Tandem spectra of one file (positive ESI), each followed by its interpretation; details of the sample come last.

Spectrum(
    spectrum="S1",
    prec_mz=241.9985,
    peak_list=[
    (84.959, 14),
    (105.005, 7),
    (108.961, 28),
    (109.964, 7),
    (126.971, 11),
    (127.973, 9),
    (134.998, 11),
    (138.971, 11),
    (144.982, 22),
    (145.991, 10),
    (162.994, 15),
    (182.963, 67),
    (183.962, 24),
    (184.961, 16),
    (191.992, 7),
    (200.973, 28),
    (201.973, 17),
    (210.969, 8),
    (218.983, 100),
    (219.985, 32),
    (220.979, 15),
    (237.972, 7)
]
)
Likely inorganic or metal-containing ion. Retention 1.1 min.

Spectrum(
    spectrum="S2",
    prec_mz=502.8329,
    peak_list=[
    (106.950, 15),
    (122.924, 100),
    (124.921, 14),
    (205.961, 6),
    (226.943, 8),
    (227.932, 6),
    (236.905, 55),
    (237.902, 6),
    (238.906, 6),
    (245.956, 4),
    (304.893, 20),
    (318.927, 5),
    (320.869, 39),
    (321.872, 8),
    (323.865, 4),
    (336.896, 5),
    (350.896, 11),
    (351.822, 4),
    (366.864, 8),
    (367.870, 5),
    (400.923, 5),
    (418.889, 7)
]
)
Likely inorganic or metal-containing ion. Retention 1.1 min.

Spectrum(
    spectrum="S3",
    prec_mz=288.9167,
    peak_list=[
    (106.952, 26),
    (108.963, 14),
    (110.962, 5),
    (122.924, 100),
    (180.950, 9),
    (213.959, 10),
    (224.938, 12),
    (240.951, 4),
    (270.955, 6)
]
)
Likely inorganic or metal-containing ion. Retention 1.1 min.

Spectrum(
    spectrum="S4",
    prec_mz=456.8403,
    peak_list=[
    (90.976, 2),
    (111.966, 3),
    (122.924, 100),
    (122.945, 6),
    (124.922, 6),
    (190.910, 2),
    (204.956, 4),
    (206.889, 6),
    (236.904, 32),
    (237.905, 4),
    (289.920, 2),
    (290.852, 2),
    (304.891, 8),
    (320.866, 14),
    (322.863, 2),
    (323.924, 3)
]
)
Likely inorganic or metal-containing ion. Retention 1.1 min.

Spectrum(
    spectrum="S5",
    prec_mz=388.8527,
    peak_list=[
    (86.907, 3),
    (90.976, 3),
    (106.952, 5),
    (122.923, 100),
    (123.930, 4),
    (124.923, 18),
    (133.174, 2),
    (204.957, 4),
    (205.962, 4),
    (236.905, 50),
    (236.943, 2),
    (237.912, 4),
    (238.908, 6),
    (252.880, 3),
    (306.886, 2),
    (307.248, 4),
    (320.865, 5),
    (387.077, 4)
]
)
Likely inorganic or metal-containing ion. Retention 1.2 min.

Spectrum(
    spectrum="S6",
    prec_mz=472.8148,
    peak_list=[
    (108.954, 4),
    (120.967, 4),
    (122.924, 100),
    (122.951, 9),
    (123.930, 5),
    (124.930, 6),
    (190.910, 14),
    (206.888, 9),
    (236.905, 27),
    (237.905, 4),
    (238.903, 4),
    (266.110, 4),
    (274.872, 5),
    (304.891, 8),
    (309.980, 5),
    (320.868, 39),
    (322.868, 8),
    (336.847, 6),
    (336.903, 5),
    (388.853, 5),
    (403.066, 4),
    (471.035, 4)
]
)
Likely inorganic or metal-containing ion. Retention 1.2 min.

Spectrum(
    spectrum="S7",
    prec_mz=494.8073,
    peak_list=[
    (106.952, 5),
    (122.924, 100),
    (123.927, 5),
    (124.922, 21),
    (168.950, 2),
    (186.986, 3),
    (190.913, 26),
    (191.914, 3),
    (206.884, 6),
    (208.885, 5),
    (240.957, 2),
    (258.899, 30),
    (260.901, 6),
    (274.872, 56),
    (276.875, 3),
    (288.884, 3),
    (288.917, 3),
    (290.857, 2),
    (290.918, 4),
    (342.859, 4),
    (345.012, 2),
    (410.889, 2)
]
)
Likely inorganic or metal-containing ion. Retention 1.2 min.

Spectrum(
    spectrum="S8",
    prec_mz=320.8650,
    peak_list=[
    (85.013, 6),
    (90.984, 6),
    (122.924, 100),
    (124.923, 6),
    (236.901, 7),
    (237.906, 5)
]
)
Likely inorganic or metal-containing ion. Retention 1.2 min.

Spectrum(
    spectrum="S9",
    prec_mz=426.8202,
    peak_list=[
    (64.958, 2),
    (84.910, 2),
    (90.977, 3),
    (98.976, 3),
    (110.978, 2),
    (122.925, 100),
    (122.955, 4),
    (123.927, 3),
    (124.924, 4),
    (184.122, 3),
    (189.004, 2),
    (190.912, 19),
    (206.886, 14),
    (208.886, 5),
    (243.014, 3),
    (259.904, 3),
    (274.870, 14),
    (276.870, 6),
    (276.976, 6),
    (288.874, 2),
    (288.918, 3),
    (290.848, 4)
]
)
Likely inorganic or metal-containing ion. Retention 1.2 min.

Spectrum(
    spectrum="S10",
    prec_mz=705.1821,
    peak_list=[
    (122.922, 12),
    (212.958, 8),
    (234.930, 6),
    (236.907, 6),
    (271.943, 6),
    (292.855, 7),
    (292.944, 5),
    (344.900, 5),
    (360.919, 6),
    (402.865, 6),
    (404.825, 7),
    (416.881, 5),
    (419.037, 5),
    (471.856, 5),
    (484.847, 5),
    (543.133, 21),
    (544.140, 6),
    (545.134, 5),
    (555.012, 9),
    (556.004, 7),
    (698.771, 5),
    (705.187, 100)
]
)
Losses from the precursor: C6H10O5 to 543.133. Retention 1.3 min.

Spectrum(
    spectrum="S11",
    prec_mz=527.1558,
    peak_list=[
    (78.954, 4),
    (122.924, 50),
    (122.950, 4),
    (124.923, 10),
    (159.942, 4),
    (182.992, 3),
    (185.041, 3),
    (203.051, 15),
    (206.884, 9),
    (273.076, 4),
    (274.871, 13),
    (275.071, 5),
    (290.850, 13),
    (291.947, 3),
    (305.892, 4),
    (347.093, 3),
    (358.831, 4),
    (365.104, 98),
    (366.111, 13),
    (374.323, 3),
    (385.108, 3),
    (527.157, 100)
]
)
C18H32NaO16+; most likely C18H32O16 as [M+Na]+. No structure assigned. Class: Organooxygen compounds. Retention 1.3 min.
Peaks:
- 203.051: C6H12NaO6+
- 273.076: C15H13O5+
- 275.071: C18H11O3+
- 365.104: C12H22NaO11+ (C6H10O5 lost)
- 527.157: C18H32NaO16+ (precursor)

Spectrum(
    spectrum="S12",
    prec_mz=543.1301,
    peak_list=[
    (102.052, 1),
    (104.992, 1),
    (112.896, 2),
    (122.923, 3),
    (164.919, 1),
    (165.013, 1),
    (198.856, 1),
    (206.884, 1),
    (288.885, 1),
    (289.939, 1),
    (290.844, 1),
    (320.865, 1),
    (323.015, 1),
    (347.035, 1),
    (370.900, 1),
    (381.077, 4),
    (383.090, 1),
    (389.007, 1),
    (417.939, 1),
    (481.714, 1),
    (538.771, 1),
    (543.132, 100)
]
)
Ion formula probably C21H28NaO15+. This scan alone may not settle the call. Retention 1.3 min.

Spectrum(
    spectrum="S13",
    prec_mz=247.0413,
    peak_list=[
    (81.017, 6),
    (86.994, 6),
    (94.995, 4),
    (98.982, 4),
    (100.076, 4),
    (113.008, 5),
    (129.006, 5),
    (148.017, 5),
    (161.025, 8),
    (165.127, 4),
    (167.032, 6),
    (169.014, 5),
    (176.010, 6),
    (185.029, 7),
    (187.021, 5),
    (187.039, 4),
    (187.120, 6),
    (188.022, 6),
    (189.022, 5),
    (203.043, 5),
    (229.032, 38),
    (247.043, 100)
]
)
Ion formula probably C7H12NaO8+. Retention 1.4 min.

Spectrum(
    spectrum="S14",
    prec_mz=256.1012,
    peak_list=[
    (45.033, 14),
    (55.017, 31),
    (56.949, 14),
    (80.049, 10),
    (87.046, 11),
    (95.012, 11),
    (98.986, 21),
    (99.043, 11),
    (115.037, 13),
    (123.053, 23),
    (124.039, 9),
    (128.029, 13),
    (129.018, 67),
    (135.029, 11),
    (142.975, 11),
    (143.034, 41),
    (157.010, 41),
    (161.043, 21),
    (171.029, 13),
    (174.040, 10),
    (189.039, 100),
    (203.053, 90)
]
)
Ion formula probably C8H18NO8+. Retention 1.4 min.
Peaks:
- 45.033: C2H5O+
- 55.017: C3H3O+
- 80.049: C5H6N+ (C3H12O8 lost)
- 95.012: C5H3O2+ (C3H15NO6 lost)
- 99.043: C5H7O2+ (C3H11NO6 lost)
- 124.039: C6H6NO2+ (C2H12O6 lost)
- 129.018: C5H5O4+ (C3H13NO4 lost)
- 135.029: C4H7O5+ (C4H11NO3 lost)
- 143.034: C6H7O4+ (C2H11NO4 lost)
- 161.043: C6H9O5+ (C2H9NO3 lost)
- 171.029: C7H7O5+ (CH11NO3 lost)
- 174.040: C6H8NO5+ (C2H10O3 lost)
- 189.039: C7H9O6+ (CH9NO2 lost)
Ranked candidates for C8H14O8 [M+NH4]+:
- mucic acid dimethyl ester, COC(=O)C(O)C(O)C(O)C(O)C(=O)OC 8%
- 3-Deoxy-manno-oct-2-ulosonic acid, O=C(O)C1(O)CC(O)C(O)C(C(O)CO)O1 3%
- none of these 89%

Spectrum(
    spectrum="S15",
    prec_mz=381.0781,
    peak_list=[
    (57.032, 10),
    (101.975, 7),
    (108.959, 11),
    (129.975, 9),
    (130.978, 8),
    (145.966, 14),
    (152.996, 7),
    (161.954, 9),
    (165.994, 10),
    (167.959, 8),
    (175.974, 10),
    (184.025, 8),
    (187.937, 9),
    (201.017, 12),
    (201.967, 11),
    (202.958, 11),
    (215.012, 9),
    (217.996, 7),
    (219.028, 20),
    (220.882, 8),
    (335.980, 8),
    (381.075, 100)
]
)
Losses from the precursor: C6H10O5 to 219.028, C6H12O6 to 201.017. Retention 1.7 min.

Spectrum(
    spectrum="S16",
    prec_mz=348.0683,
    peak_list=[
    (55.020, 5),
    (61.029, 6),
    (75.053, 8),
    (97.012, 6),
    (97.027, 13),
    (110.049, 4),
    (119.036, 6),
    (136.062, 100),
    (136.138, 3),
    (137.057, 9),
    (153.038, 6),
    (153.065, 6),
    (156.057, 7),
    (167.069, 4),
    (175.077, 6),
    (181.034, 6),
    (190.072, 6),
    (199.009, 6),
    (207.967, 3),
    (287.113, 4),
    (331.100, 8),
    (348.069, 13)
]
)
[M+H]+ of C10H14N5O7P, probably adenosine 5'-monophosphate, Nc1ncnc2c1ncn2C1OC(COP(=O)(O)O)C(O)C1O. Class: Purine nucleotides. Retention 2.0 min.
Peaks:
- 97.027: C3H3N3O+•
- 136.062: C5H6N5+ protonated adenine
- 153.065: C7H9N2O2+ (C3H6N3O5P lost)
- 348.069: C10H15N5O7P+ (precursor)
Ranked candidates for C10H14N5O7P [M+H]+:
- adenosine 5'-monophosphate, Nc1ncnc2c1ncn2C1OC(COP(=O)(O)O)C(O)C1O 82%
- 2'-Adenylic acid, Nc1ncnc2c1ncn2C1OC(CO)C(O)C1OP(=O)(O)O 4%
- none of these 14%

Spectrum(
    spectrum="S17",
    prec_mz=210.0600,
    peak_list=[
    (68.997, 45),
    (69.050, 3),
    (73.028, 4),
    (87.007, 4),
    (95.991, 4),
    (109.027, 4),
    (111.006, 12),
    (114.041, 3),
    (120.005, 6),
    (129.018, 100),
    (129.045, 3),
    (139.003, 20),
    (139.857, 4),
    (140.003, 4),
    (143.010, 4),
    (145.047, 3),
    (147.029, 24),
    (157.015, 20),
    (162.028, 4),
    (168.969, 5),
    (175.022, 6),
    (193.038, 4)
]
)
[M+NH4]+ of C6H8O7, probably Citric acid, O=C(O)CC(O)(CC(=O)O)C(=O)O. Class: Carboxylic acids and derivatives. This scan alone may not settle the call. Retention 2.1 min.
Peaks:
- 68.997: C3HO2+ (C3H11NO5 lost)
- 129.018: C5H5O4+ (CH7NO3 lost)
- 147.029: C5H7O5+ (CH5NO2 lost)
Ranked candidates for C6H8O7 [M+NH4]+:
- Citric acid, O=C(O)CC(O)(CC(=O)O)C(=O)O 86%
- none of these 14%

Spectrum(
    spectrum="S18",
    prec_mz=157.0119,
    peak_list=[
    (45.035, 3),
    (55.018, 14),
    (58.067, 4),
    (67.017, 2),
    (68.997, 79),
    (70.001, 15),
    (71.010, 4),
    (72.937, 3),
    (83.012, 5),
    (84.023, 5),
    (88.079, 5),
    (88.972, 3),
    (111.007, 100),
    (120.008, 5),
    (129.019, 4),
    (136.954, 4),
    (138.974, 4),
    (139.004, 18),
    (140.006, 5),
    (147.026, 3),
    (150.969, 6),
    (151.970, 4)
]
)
C6H5O5+; most likely C6H4O5 as [M+H]+. No structure assigned. This scan alone may not settle the call. Retention 2.1 min.
Peaks:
- 55.018: C3H3O+ (C3H2O4 lost)
- 68.997: C3HO2+ (C3H4O3 lost)
- 83.012: C4H3O2+ (C2H2O3 lost)
- 111.007: C5H3O3+ (CH2O2 lost)
Ranked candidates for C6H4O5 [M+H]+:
- 4-hydroxy-6-oxopyran-2-carboxylic acid, O=C(O)c1cc(O)cc(=O)o1 19%
- 2-hydroxy-6-oxopyran-4-carboxylic acid, O=C(O)c1cc(O)oc(=O)c1 8%
- none of these 73%

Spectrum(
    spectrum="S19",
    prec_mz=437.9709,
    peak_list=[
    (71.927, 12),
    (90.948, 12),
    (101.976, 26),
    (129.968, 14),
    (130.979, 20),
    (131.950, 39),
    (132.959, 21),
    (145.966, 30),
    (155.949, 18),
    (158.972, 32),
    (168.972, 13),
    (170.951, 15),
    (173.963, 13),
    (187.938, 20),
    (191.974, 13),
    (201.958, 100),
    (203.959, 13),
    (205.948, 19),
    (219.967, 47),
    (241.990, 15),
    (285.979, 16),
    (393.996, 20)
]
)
Likely inorganic or metal-containing ion. This scan alone may not settle the call. Retention 2.1 min.

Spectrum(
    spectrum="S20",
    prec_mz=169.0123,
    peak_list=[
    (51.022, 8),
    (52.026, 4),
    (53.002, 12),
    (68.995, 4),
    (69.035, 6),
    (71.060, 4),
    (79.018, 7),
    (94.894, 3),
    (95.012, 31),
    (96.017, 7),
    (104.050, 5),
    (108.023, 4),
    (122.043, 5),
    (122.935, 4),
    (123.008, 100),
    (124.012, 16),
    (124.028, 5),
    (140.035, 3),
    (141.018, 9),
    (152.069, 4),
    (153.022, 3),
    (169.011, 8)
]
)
C7H5O5+; most likely C7H4O5 as [M+H]+. No structure assigned. This scan alone may not settle the call. Retention 2.2 min.
Peaks:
- 51.022: C4H3+ (C3H2O5 lost)
- 53.002: C3HO+ (C4H4O4 lost)
- 79.018: C5H3O+ (C2H2O4 lost)
- 95.012: C5H3O2+ (C2H2O3 lost)
- 141.018: C6H5O4+ (CO lost)
Ranked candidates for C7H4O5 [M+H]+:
- 6-hydroxy-3,4-dioxocyclohexa-1,5-diene-1-carboxylic acid, O=C(O)C1=CC(=O)C(=O)C=C1O 9%
- O=C(O)c1ccc(O)c2ooc12 8%
- 6-formyl-4-oxopyran-2-carboxylic acid, O=Cc1cc(=O)cc(C(=O)O)o1 3%
- 3-(2,5-dioxofuran-3-yl)prop-2-enoic acid, O=C(O)C=CC1=CC(=O)OC1=O 3%
- none of these 77%

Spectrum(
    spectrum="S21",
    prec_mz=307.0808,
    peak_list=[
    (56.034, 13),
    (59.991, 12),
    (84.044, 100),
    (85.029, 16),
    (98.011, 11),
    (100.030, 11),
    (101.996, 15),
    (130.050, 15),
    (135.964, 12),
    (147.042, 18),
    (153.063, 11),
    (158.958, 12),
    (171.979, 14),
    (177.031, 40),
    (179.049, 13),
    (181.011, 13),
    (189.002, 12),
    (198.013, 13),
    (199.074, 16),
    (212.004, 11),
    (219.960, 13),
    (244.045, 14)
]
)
Ion formula probably C15H15O7+. The call may need more than this one scan. Much of the strong signal is not assigned to this ion. Retention 2.2 min.

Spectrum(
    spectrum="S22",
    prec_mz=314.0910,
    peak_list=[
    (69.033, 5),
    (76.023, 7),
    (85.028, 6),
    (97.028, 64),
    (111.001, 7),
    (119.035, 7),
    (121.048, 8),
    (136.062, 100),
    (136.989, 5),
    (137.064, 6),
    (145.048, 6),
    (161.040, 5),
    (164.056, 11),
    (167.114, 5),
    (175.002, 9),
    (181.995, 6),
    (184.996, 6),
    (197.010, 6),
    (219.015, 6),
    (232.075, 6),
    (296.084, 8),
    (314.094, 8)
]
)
[M+H]+ of C11H15N5O4S; best candidate, uncertain: 5'-Deoxy-5'-(methylsulfinyl)adenosine, C[S+]([O-])CC1OC(n2cnc3c(N)ncnc32)C(O)C1O. Retention 2.2 min.
Peaks:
- 69.033: C4H5O+
- 85.028: C4H5O2+
- 97.028: C5H5O2+
- 111.001: C4H3N2S+
- 119.035: C5H3N4+ (C6H13NO4S lost)
- 136.062: C5H6N5+ (C6H10O4S lost)
- 136.989: C3H5O4S+ (C8H11N5 lost)
- 164.056: C6H6N5O+ (C5H10O3S lost)
- 232.075: C8H14N3O3S+ (C3H2N2O lost)
- 314.094: C11H16N5O4S+ (precursor)
Ranked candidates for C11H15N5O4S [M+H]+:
- 5'-Deoxy-5'-(methylsulfinyl)adenosine, C[S+]([O-])CC1OC(n2cnc3c(N)ncnc32)C(O)C1O 50%
- none of these 50%

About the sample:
Organism: Nepenthes x ventrata
Mass spectrometer: Bruker Daltonics maXis series
Study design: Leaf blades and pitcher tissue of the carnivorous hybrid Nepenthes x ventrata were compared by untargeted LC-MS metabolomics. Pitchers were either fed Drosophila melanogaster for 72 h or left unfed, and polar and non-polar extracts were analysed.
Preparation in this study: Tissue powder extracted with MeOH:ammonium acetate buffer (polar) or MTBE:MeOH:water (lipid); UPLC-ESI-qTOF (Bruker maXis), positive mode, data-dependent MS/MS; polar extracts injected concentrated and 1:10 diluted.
Sample: time: 72 h; material: leaf blade; extract: polar (methanol buffer); method: concentrated injection, positive mode; treatment: fed Drosophila melanogaster
Project: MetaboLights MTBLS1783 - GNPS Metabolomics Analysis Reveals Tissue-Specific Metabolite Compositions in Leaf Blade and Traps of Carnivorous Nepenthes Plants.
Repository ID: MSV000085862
